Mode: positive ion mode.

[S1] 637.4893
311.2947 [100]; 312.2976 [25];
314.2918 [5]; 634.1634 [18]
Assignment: Tentatively CCCCCCCCCCCCCCCCCC(=O)OCCOCCOCCOCCOCCOCCOCCOCCO or a related isomer (C34H68O10, [M+H]+). Likely class: Fatty Acyls. (p = 0.58). Retention time: 560 s.
Annotated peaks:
  m/z 311.2947 C20H39O2+
Structure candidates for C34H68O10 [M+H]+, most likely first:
  CCCCCCCCCCCCCCCCCC(=O)OCCOCCOCCOCCOCCOCCOCCOCCO 0.58
  other 0.42

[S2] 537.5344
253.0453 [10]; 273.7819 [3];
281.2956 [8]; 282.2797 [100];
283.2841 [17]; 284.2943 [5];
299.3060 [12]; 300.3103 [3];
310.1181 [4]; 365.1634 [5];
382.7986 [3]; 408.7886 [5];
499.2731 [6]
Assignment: Tentatively N-[2-(hexadecanoylamino)ethyl]hexadecanamide, CCCCCCCCCCCCCCCC(=O)NCCNC(=O)CCCCCCCCCCCCCCC or a related isomer (C34H68N2O2, [M+H]+). Likely class: Fatty Acyls. (p = 0.66). Retention time: 609 s.
Annotated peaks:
  m/z 281.2956 C18H37N2+
  m/z 282.2797 C18H36NO+
  m/z 284.2943 C18H38NO+
  m/z 299.3060 C18H39N2O+
Structure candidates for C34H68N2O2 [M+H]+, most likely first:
  N-[2-(hexadecanoylamino)ethyl]hexadecanamide, CCCCCCCCCCCCCCCC(=O)NCCNC(=O)CCCCCCCCCCCCCCC 0.66
  other 0.34

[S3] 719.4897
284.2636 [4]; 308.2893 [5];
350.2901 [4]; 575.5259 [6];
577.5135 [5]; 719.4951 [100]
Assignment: Tentatively CCCCCCCCCCCCCCCC(=O)OCCOCCOCCOCCOCCOCCOCCOCCOCCOCCO or a related isomer (C36H72O12, [M+Na]+). Likely class: Fatty Acyls. Another ion of the same compound would help confirm this. (p = 0.68). Retention time: 508 s.

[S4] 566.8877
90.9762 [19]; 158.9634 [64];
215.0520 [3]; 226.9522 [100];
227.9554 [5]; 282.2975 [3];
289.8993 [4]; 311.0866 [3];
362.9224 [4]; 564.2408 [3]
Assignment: Likely inorganic or metal-containing ion. (p = 0.80). Retention time: 794 s.

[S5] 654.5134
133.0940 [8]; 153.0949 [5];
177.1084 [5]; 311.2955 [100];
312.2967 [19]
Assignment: Tentatively CCCCCCCCCCCCCCCCCC(=O)OCCOCCOCCOCCOCCOCCOCCOCCO or a related isomer (C34H68O10, [M+NH4]+). (p = 0.55). Retention time: 557 s.
Annotated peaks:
  m/z 311.2955 C20H39O2+
Structure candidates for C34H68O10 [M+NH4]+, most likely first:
  CCCCCCCCCCCCCCCCCC(=O)OCCOCCOCCOCCOCCOCCOCCOCCO 0.55
  other 0.45

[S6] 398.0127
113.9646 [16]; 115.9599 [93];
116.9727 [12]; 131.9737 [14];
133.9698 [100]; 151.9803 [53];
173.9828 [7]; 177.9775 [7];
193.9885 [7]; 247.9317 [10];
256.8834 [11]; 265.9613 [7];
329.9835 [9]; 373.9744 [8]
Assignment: Likely inorganic or metal-containing ion. (p = 0.80). Retention time: 818 s.

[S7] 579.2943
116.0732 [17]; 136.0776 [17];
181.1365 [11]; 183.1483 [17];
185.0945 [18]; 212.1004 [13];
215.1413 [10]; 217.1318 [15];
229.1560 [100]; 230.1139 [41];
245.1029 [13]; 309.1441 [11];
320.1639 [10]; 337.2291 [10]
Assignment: Best ion formula, uncertain: C30H39N6O6+. The call may need more than this one scan. (p = 0.50). Retention time: 230 s.
Annotated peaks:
  m/z 183.1483 C10H19N2O+
  m/z 230.1139 C9H16N3O4+

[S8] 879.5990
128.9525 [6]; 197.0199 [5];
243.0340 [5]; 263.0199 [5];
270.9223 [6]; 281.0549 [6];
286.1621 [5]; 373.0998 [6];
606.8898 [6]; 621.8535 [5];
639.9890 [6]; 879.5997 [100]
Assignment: Best ion formula, uncertain: C44H88NaO15+. Another ion of the same compound would help confirm this. Retention time: 546 s.

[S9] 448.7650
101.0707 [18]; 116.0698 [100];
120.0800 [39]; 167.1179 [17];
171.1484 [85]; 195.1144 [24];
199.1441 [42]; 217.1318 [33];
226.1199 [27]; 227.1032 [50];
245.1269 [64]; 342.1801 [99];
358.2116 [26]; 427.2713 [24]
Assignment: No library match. No formula scored well. Low-mass fragments fit 116.0698 C5H10NO2+, 101.0707 C4H9N2O+. Retention time: 234 s.

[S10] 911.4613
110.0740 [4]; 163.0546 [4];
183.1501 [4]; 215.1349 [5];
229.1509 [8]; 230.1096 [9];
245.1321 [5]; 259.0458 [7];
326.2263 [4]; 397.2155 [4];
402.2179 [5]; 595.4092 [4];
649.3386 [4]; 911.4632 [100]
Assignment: Tentatively CCC(C)C(NC(=O)C1CCCN1C(=O)CNC(=O)C1CCCN1C(=O)C(Cc1ccccc1)NC(=O)C1CCCN1C(=O)C(Cc1ccc(O)cc1)NC(=O)C(N)C(C)C)C(=O)O or a related isomer (C46H64N8O10, [M+Na]+). Likely class: Carboxylic acids and derivatives. Another ion of the same compound would help confirm this. (p = 0.51). Retention time: 242 s.
Annotated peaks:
  m/z 163.0546 C13H7+
  m/z 183.1501 C10H19N2O+
  m/z 911.4632 C46H64N8NaO10+ precursor

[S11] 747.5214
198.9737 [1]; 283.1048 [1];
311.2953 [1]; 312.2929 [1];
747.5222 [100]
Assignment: Best ion formula, uncertain: C38H76NaO12+. A better scan would help confirm this. (p = 0.70). Retention time: 556 s.
Annotated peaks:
  m/z 198.9737 C3H3O10+
  m/z 283.1048 C10H19O9+
  m/z 311.2953 C20H39O2+
  m/z 747.5222 C38H76NaO12+ precursor
Structure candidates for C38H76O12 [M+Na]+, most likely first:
  CCCCCCCCCCCCCCCCCC(=O)OCCOCCOCCOCCOCCOCCOCCOCCOCCOCCO 0.26
  other 0.74

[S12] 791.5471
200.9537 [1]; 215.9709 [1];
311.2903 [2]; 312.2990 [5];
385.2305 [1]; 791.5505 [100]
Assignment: Ion C40H80NaO13+, likely [M+Na]+ of C40H80O13; structure open. Another ion of the same compound would help confirm this. (p = 0.80). Retention time: 550 s.

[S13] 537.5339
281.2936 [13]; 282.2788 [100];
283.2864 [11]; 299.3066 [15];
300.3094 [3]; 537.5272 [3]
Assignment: Tentatively N-[2-(hexadecanoylamino)ethyl]hexadecanamide, CCCCCCCCCCCCCCCC(=O)NCCNC(=O)CCCCCCCCCCCCCCC or a related isomer (C34H68N2O2, [M+H]+). Likely class: Fatty Acyls. (p = 0.68). Retention time: 578 s.
Annotated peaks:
  m/z 281.2936 C18H37N2+
  m/z 282.2788 C18H36NO+
  m/z 299.3066 C18H39N2O+
Structure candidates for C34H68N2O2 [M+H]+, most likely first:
  N-[2-(hexadecanoylamino)ethyl]hexadecanamide, CCCCCCCCCCCCCCCC(=O)NCCNC(=O)CCCCCCCCCCCCCCC 0.68
  other 0.32

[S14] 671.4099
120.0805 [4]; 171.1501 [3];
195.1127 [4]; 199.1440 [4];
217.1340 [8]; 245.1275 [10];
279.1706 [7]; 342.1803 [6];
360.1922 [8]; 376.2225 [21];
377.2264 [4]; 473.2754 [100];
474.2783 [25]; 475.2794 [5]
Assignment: Tentatively CC(C)CC(NC(=O)C(Cc1ccccc1)NC(=O)C1CCCN1C(=O)C1CCCN1C(=O)C(NC(=O)C(N)C(C)C)C(C)C)C(=O)O or a related isomer (C35H54N6O7, [M+H]+). Likely class: Polypeptides. (p = 0.58). Retention time: 242 s.
Annotated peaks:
  m/z 120.0805 C8H10N+
  m/z 217.1340 C13H17N2O+
  m/z 245.1275 C14H17N2O2+
  m/z 279.1706 C15H23N2O3+
Structure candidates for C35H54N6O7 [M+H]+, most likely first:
  CC(C)CC(NC(=O)C(Cc1ccccc1)NC(=O)C1CCCN1C(=O)C1CCCN1C(=O)C(NC(=O)C(N)C(C)C)C(C)C)C(=O)O 0.58
  CCC(C)C(NC(=O)C(Cc1ccccc1)NC(=O)C1CCCN1C(=O)C1CCCN1C(=O)C(NC(=O)C(N)C(C)C)C(C)C)C(=O)O (in silico) 0.05
  other 0.37

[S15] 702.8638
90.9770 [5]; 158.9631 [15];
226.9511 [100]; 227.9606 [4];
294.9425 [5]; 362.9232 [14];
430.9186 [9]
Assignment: Reads as salt cluster ion (C7H14O21P2Na9+). A better scan would help confirm this. (p = 0.56). Retention time: 793 s.

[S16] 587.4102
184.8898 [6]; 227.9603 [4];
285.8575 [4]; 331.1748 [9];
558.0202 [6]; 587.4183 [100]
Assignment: The ion is C30H60NaO9+. Another ion of the same compound would help confirm this. Retention time: 515 s.

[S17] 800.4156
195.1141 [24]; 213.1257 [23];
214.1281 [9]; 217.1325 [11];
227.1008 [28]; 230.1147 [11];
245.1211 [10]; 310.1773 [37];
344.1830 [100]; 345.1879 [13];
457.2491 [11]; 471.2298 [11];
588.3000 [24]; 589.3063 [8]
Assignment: Ion C39H58N7O11+, likely [M+H]+ of C39H57N7O11; structure open. Likely class: Carboxylic acids and derivatives. (p = 0.88). Retention time: 232 s.
Annotated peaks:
  m/z 195.1141 C10H15N2O2+
  m/z 217.1325 C13H17N2O+

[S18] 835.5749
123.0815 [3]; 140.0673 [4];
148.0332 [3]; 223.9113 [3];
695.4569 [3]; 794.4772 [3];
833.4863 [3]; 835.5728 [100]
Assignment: Best ion formula, uncertain: C42H84NaO14+. Another ion of the same compound would help confirm this. Retention time: 547 s.

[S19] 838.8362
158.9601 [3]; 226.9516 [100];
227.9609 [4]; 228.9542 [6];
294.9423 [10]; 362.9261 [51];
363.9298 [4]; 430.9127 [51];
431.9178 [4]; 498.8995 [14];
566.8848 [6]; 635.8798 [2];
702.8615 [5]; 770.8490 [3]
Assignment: Reads as salt cluster ion (C12H8O20F6Na11+). (p = 0.89). Retention time: 794 s.

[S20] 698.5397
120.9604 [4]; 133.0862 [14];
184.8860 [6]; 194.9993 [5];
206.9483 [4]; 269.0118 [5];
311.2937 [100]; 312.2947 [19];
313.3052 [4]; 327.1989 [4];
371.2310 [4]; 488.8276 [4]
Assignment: Tentatively CCCCCCCCCCCCCCCCCC(=O)OCCOCCOCCOCCOCCOCCOCCOCCOCCO or a related isomer (C36H72O11, [M+NH4]+). Likely class: Fatty Acyls. (p = 0.67). Retention time: 556 s.
Annotated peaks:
  m/z 133.0862 C6H13O3+
  m/z 311.2937 C20H39O2+
Structure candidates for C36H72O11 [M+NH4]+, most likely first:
  CCCCCCCCCCCCCCCCCC(=O)OCCOCCOCCOCCOCCOCCOCCOCCOCCO 0.67
  other 0.33

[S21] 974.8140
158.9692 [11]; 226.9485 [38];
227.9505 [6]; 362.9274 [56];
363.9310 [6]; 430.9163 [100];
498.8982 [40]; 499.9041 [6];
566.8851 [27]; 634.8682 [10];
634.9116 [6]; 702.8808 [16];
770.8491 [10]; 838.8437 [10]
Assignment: Reads as salt cluster ion (C14H14O28Na15+). (p = 0.65). Retention time: 794 s.

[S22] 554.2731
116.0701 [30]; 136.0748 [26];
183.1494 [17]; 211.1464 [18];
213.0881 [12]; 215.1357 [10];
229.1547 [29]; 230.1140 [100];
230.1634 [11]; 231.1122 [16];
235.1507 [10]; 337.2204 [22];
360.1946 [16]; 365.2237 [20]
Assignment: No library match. No formula scored well. Mass differences fit C12H20O10 to 230.1634. Low-mass fragments fit 116.0701 C5H10NO2+. Retention time: 235 s.

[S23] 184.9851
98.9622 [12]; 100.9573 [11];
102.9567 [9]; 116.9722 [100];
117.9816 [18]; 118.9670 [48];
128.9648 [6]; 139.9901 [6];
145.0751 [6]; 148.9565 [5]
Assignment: Likely inorganic or metal-containing ion. (p = 0.80). Retention time: 677 s.

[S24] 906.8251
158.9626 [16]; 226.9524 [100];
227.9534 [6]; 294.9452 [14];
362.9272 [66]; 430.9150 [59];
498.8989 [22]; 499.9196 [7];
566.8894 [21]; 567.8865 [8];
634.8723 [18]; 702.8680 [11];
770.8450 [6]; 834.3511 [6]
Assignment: Reads as salt cluster ion (C13H13O26Na14+). (p = 0.90). Retention time: 795 s.

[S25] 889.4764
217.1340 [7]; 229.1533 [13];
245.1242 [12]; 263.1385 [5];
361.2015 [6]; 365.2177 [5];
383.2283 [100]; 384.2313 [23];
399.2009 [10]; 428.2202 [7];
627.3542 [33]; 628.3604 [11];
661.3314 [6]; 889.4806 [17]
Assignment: Tentatively CCC(C)C(NC(=O)C1CCCN1C(=O)CNC(=O)C1CCCN1C(=O)C(Cc1ccccc1)NC(=O)C1CCCN1C(=O)C(Cc1ccc(O)cc1)NC(=O)C(N)C(C)C)C(=O)O or a related isomer (C46H64N8O10, [M+H]+). Likely class: Carboxylic acids and derivatives. (p = 0.51). Retention time: 239 s.
Annotated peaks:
  m/z 217.1340 C13H17N2O+
  m/z 889.4806 C46H65N8O10+ precursor
Structure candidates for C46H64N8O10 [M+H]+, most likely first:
  CCC(C)C(NC(=O)C1CCCN1C(=O)CNC(=O)C1CCCN1C(=O)C(Cc1ccccc1)NC(=O)C1CCCN1C(=O)C(Cc1ccc(O)cc1)NC(=O)C(N)C(C)C)C(=O)O 0.38
  other 0.62

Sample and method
Instrument: maXis
Sample: time: 24 h; setting: bioreactor; treatment: Tyrosocholic acid
Title: Bile Acid Bioreactor Samples
